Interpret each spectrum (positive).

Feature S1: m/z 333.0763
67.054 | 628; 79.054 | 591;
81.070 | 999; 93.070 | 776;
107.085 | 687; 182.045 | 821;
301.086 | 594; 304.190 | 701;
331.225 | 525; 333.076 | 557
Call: Ion formula C20H13O5+; adduct and structure open. This scan alone may not settle the call. Retention 5.5 min.

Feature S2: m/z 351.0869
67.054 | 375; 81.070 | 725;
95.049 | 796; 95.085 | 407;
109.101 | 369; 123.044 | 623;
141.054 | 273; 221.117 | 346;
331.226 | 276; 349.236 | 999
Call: Best ion formula, uncertain: C20H15O6+. This ion alone may not settle the call. Retention 5.5 min.

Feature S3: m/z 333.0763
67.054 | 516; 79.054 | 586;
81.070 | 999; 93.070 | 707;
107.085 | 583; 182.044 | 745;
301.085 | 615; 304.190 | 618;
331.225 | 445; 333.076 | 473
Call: Ion formula C20H13O5+; adduct and structure open. This scan alone may not settle the call. Retention 5.5 min.

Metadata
Acquired on: Q Exactive
Run type: pooled QC
Method: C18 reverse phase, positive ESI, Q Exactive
Title: Chemical and Genetic Fungal Diversity
